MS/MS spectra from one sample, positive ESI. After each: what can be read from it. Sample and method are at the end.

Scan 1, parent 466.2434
m/z 70.065[12],72.081[6],86.096[17],110.071[6],120.081[7],121.065[13] C8H9O+,193.123[9] C12H17O2+,211.133[7] C12H19O3+,217.122[25] C14H17O2+,235.133[28] C14H19O3+,249.112[100] C14H17O4+,250.115[16],253.143[29] C14H21O4+,289.165[8] C14H25O6+ (C10H11NO2 lost)
Best ion formula, uncertain: C24H36NO8+. Observed at 170 s.

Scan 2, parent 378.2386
m/z 72.081[43] C4H10N+,86.096[100] C5H12N+,87.100[7],89.060[9],120.081[51] C8H10N+,166.086[7] C9H12NO2+,176.107[7] C11H14NO+,185.165[85] C10H21N2O+ (C10H11NO3 lost),186.169[10],207.065[8] C11H11O4+ (C9H21N3 lost),213.160[28] C11H21N2O2+ (C9H11NO2 lost),219.149[15] C13H19N2O+ (C7H13NO3 lost),221.128[8] C12H17N2O2+ (C8H15NO2 lost),233.165[11] C14H21N2O+ (C6H11NO3 lost)
[M+H]+ of C20H31N3O4; a weak lead is Val-Ile-Phe, CCC(C)C(NC(=O)C(N)C(C)C)C(=O)NC(Cc1ccccc1)C(=O)O or something close to it. Class: Polypeptides. Observed at 170 s.
Candidates for C20H31N3O4 [M+H]+, with the chance of each: Val-Leu-Phe, CC(C)CC(NC(=O)C(N)C(C)C)C(=O)NC(Cc1ccccc1)C(=O)O (0.19); Val-Ile-Phe, CCC(C)C(NC(=O)C(N)C(C)C)C(=O)NC(Cc1ccccc1)C(=O)O (0.08); not listed (0.73)

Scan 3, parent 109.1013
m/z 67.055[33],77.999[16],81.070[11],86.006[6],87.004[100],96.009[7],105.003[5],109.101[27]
Ion formula C8H13+; adduct and structure open. A better scan would help confirm this. Some main peaks are unassigned, so the spectrum may be mixed. Observed at 171 s.

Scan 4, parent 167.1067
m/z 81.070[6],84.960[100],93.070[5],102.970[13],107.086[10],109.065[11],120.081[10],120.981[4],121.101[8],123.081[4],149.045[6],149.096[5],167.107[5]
Ion C10H15O2+, likely [M+H]+ of C10H14O2; structure open. Some main peaks are unassigned, so the spectrum may be mixed. Observed at 171 s.

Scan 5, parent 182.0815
m/z 71.049[6] C4H7O+ (C5H5NO2 lost),72.937[12],95.086[19] C7H11+ (C2HNO3 lost),113.964[98],123.081[10] C8H11O+ (CHNO2 lost),123.117[16],125.096[6],131.974[21],136.076[83] C8H10NO+ (CH2O2 lost),137.079[9],141.959[25],159.969[14],164.071[100] C9H10NO2+ (H2O lost),165.074[10]
Ion C9H12NO3+, likely [M+H]+ of C9H11NO3; structure open. Observed at 173 s.

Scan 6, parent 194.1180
m/z 55.055[14] C4H7+ (C7H9NO2 lost),69.070[9] C5H9+ (C6H7NO2 lost),89.060[12],97.101[23] C7H13+ (C4H3NO2 lost),98.060[13] C5H8NO+ (C6H8O lost),107.086[9] C8H11+ (C3H5NO2 lost),108.081[13] C7H10N+ (C4H6O2 lost),124.112[25] C8H14N+ (C3H2O2 lost),138.128[44] C9H16N+ (C2O2 lost),149.096[8] C10H13O+ (CH3NO lost),152.107[23] C9H14NO+ (C2H2O lost),166.123[37] C10H16NO+ (CO lost),170.973[14],194.118[100] precursor
Best ion formula, uncertain: C11H16NO2+. A better scan would help confirm this. Observed at 174 s.

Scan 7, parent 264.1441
m/z 55.055[39] C4H7+,83.086[27] C6H11+ (C5H11NO6 lost),97.101[86] C7H13+ (C4H9NO6 lost),107.086[23] C8H11+ (C3H11NO6 lost),113.060[54] C6H9O2+ (C5H13NO4 lost),125.096[100] C8H13O+ (C3H9NO5 lost),126.100[33],171.102[36] C9H15O3+ (C2H7NO3 lost),189.112[71] C9H17O4+ (C2H5NO2 lost),190.116[27],227.128[71],228.131[45],245.138[34],246.142[28]
Ion C11H22NO6+, likely [M+NH4]+ of C11H18O6; structure open. Observed at 174 s.

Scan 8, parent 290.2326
m/z 85.065[10] C5H9O+,86.097[8],99.044[9] C5H7O2+ (C10H25NO2 lost),109.101[34] C8H13+ (C7H19NO4 lost),123.081[11] C8H11O+ (C7H21NO3 lost),127.112[35] C8H15O+ (C7H17NO3 lost),151.112[11] C10H15O+ (C5H17NO3 lost),173.133[10] C13H17+ (C2H15NO4 lost),191.143[15] C13H19O+ (C2H13NO3 lost),209.154[62] C13H21O2+ (C2H11NO2 lost),210.157[9],227.164[100] C13H23O3+ (C2H9NO lost),228.168[17],237.148[9]
Ion C15H32NO4+, likely [M+NH4]+ of C15H28O4; structure open. Observed at 175 s.

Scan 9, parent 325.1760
m/z 126.092[5] C7H12NO+ (C9H13NO4 lost),136.076[11] C8H10NO+ (C8H15NO4 lost),164.071[100] C9H10NO2+ (C7H15NO3 lost),165.074[11],182.081[58] C9H12NO3+ (C7H13NO2 lost),183.085[6]
Best ion formula, uncertain: C16H25N2O5+. Another ion of the same compound would help confirm this. Observed at 175 s.

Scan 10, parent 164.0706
m/z 55.055[10] C4H7+ (C5H3NO2 lost),57.070[18],89.060[23],105.070[91] C8H9+ (CHNO2 lost),106.073[9],107.070[5],107.086[5],120.081[11] C8H10N+ (CO2 lost),122.097[36],123.081[5],123.100[4],136.076[100] C8H10NO+ (CO lost),137.079[10],164.071[31] precursor
Ion formula C9H10NO2+; adduct and structure open. A better scan would help confirm this. Observed at 175 s.

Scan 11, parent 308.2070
m/z 71.086[95] C5H11+,95.086[55] C7H11+,96.044[71] C5H6NO+,99.044[64] C5H7O2+,99.080[67] C6H11O+,109.065[38] C7H9O+ (C7H21NO5 lost),113.060[38] C6H9O2+ (C8H21NO4 lost),123.081[36] C8H11O+ (C6H19NO5 lost),126.092[68] C7H12NO+ (C7H18O5 lost),139.051[100],153.041[98],166.086[47] C9H12NO2+ (C5H18O4 lost),291.134[41],291.170[42]
Best ion formula, uncertain: C14H30NO6+. A better scan would help confirm this. Observed at 177 s.

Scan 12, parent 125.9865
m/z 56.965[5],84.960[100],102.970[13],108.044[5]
Reads as calcium adduct ion (CaC3H4NO2+). Observed at 178 s.

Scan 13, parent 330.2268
m/z 86.097[46] C5H12N+,99.044[18] C5H7O2+,144.081[32] C10H10N+ (C7H22O5 lost),146.118[33] C7H16NO2+ (C10H16O3 lost),149.060[24] C9H9O2+ (C8H23NO3 lost),157.134[54],169.122[24] C10H17O2+ (C7H15NO3 lost),209.118[34],249.149[16] C15H21O3+ (C2H11NO2 lost),251.164[65] C15H23O3+ (C2H9NO2 lost),267.159[100] C15H23O4+ (C2H9NO lost),268.163[18],284.222[28] C16H30NO3+ (CH2O2 lost),330.227[35] precursor
Ion formula C17H32NO5+; adduct and structure open. A better scan would help confirm this. Observed at 178 s.
Candidates for C17H28O5 [M+NH4]+, with the chance of each: Arteether, CCOC1OC2OC3(C)CCC4C(C)CCC(C1C)C24OO3 (0.16); 2-[2-(2-hydroxyethoxy)ethoxy]ethyl adamantane-1-carboxylate, O=C(OCCOCCOCCO)C12CC3CC(CC(C3)C1)C2 (0.03); 11-(2-hydroxy-3,4-dimethyl-5-oxofuran-2-yl)undecanoic acid, CC1=C(C)C(O)(CCCCCCCCCCC(=O)O)OC1=O (0.03); not listed (0.78)

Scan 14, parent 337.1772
m/z 126.092[22] C7H12NO+,136.076[22] C8H10NO+,138.092[25] C8H12NO+ (C9H13NO4 lost),148.076[58] C9H10NO+ (C8H15NO4 lost),152.071[35] C8H10NO2+ (C9H15NO3 lost),164.071[46] C9H10NO2+ (C8H15NO3 lost),166.086[100] C9H12NO2+ (C8H13NO3 lost),180.102[75] C10H14NO2+ (C7H11NO3 lost),182.082[39] C9H12NO3+ (C8H13NO2 lost),194.082[31] C10H12NO3+ (C7H13NO2 lost),231.149[24] C14H19N2O+ (C3H6O4 lost),273.160[31] C16H21N2O2+ (CH2O2 + H2O lost),289.155[25] C16H21N2O3+ (CH4O2 lost),291.170[20] C16H23N2O3+ (CH2O2 lost)
Best ion formula, uncertain: C17H25N2O5+. A better scan would help confirm this. Observed at 179 s.

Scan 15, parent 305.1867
m/z 95.086[5] C7H11+,123.080[4] C8H11O+ (C9H14N2O2 lost),126.092[5] C7H12NO+ (C10H13NO2 lost),138.092[7] C8H12NO+ (C9H13NO2 lost),166.086[9] C9H12NO2+ (C8H13NO lost),180.102[100] C10H14NO2+ (C7H11NO lost),181.105[11],211.133[4] C12H19O3+ (C5H6N2 lost),245.165[4] C15H21N2O+ (C2H4O2 lost),253.144[5]
Best ion formula, uncertain: C17H25N2O3+. A better scan would help confirm this. Observed at 180 s.

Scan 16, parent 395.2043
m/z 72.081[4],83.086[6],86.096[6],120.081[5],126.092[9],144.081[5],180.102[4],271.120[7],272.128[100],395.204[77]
Ion formula C19H32NaO7+; adduct and structure open. Another ion of the same compound would help confirm this. Observed at 180 s.

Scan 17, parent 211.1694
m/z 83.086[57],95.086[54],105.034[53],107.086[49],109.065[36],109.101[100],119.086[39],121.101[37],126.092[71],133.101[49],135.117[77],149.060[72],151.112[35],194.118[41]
Fragments with one fitting formula: 151.112 C10H15O+, 135.117 C10H15+, 121.101 C9H13+, 109.101 C8H13+, 109.065 C7H9O+, 107.086 C8H11+, 95.086 C7H11+, 83.086 C6H11+. Formula: undetermined. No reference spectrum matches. Observed at 181 s.

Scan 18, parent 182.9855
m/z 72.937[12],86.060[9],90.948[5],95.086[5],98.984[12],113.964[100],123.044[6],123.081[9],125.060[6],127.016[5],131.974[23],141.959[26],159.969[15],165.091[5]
Reads as inorganic or metal-containing ion. Observed at 182 s.

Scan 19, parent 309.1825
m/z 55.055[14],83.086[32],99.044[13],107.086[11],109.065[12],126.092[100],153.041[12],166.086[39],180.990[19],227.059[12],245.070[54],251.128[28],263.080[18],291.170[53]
Best ion formula, uncertain: C14H30O5P+. This spectrum alone may not be enough to confirm it. Some main peaks are unassigned, so the spectrum may be mixed. Observed at 183 s.

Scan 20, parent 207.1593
m/z 55.018[8] C3H3O+ (C7H20O3 lost),55.055[17] C4H7+ (C6H16O4 lost),57.070[23] C4H9+ (C6H14O4 lost),84.960[11],88.039[18],89.060[100] C4H9O2+ (C6H14O2 lost),101.096[14] C6H13O+ (C4H10O3 lost),107.086[8] C8H11+ (C2H12O4 lost),133.086[12] C6H13O3+ (C4H10O lost),149.060[9],149.096[13],151.097[8] C6H15O4+ (C4H8 lost),177.055[13],189.112[13]
[M+H]+ of C10H22O4; probably Triethylene glycol monobutyl ether, CCCCOCCOCCOCCO or a near isomer. Class: Organooxygen compounds. Observed at 183 s.
Candidates for C10H22O4 [M+H]+, with the chance of each: Triethylene glycol monobutyl ether, CCCCOCCOCCOCCO (0.49); not listed (0.51)

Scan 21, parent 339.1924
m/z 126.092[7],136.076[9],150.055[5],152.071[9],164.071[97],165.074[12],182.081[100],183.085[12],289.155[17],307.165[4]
Fragments with one fitting formula: 152.071 C8H10NO2+, 136.076 C8H10NO+, 126.092 C7H12NO+. Tentative formulas, best first: C17H27N2O5+ (score 0.17, explains 80%). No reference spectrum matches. Observed at 183 s.

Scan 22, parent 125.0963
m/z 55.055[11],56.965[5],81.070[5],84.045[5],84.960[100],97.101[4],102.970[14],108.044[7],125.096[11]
Best ion formula, uncertain: C8H13O+. Possibly formed in the source. Some main peaks are unassigned, so the spectrum may be mixed. Observed at 184 s.

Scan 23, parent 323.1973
m/z 108.081[58] C7H10N+,113.060[44] C6H9O2+,124.076[5] C7H10NO+ (C10H17NO3 lost),138.092[10] C8H12NO+ (C9H15NO3 lost),150.091[6] C9H12NO+ (C8H15NO3 lost),156.102[7] C8H14NO2+ (C9H13NO2 lost),166.086[17] C9H12NO2+ (C8H15NO2 lost),168.102[100] C9H14NO2+ (C8H13NO2 lost),169.105[11],180.102[57] C10H14NO2+ (C7H13NO2 lost),181.105[6],245.165[8] C15H21N2O+ (C2H6O3 lost),261.042[10],305.186[17] C17H25N2O3+ (H2O lost)
Best ion formula, uncertain: C17H27N2O4+. Observed at 184 s.

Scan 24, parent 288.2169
m/z 86.096[12],97.065[13] C6H9O+ (C9H21NO3 lost),111.081[24] C7H11O+ (C8H19NO3 lost),121.101[11] C9H13+ (C6H17NO4 lost),123.081[12] C8H11O+ (C7H19NO3 lost),165.128[12],194.118[24],207.138[20] C13H19O2+ (C2H11NO2 lost),217.122[12],225.148[100] C13H21O3+ (C2H9NO lost),226.142[17],226.152[16],235.133[17],253.144[19]
Best ion formula, uncertain: C15H30NO4+. Observed at 184 s.

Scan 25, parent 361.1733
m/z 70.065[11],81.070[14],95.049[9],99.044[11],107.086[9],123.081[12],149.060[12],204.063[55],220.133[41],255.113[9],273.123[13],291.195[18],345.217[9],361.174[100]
Fragments with one fitting formula: 123.081 C8H11O+, 107.086 C8H11+, 99.044 C5H7O2+, 95.049 C6H7O+, 81.070 C6H9+, 70.065 C4H8N+. Formula: undetermined. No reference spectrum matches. Observed at 185 s.

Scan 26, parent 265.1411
m/z 69.034[3] C4H5O+ (C9H17NaO3 lost),99.044[9] C5H7O2+ (C8H15NaO2 lost),101.060[3] C5H9O2+ (C8H13NaO2 lost),107.085[3] C8H11+ (C5H11NaO4 lost),109.101[3] C8H13+ (C5H9NaO4 lost),123.081[4] C8H11O+ (C5H11NaO3 lost),149.096[5] C10H13O+ (C3H9NaO3 lost),191.107[5] C12H15O2+ (CH7NaO2 lost),207.138[3] C13H19O2+ (H3NaO2 lost),209.117[15] C12H17O3+ (CH5NaO lost),231.138[4],247.131[4] C13H20NaO3+ (H2O lost),249.148[8],265.141[100] precursor
Ion C13H22NaO4+, likely [M+Na]+ of C13H22O4; structure open. Another ion of the same compound would help confirm this. Observed at 186 s.

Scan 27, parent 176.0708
m/z 59.050[14],106.992[4],125.003[7],128.951[5],130.065[100] C9H8N+ indolylmethyl (quinolinium),131.069[12],176.071[9] precursor
Likely Indole-3-acetic acid, O=C(O)Cc1c[nH]c2ccccc12 (C10H9NO2, [M+H]+). Class: Indoles and derivatives. Observed at 187 s.
Candidates for C10H9NO2 [M+H]+, with the chance of each: Indole-3-acetic acid, O=C(O)Cc1c[nH]c2ccccc12 (0.79); not listed (0.21)

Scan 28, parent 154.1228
m/z 55.055[3] C4H7+ (C5H9NO lost),67.055[7] C5H7+ (C4H9NO lost),71.049[4] C4H7O+ (C5H9N lost),71.086[4] C5H11+ (C4H5NO lost),72.937[10],85.029[4],93.070[4] C7H9+ (C2H7NO lost),95.049[8] C6H7O+ (C3H9N lost),95.086[16] C7H11+ (C2H5NO lost),109.101[9] C8H13+ (CH3NO lost),113.964[24],114.092[4] C6H12NO+ (C3H4 lost),131.975[5],154.123[100] precursor
Best ion formula, uncertain: C9H16NO+. Observed at 188 s.
Candidates for C9H17NO2 [M+H-H2O]+, with the chance of each: gabapentin, NCC1(CC(=O)O)CCCCC1 (0.30); not listed (0.70)

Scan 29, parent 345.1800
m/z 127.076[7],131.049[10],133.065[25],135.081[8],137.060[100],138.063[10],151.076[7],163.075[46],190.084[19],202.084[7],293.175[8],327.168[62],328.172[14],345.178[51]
Fragments with one fitting formula: 137.060 C8H9O2+, 135.081 C9H11O+, 127.076 C7H11O2+. Formula: undetermined. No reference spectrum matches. Observed at 188 s.

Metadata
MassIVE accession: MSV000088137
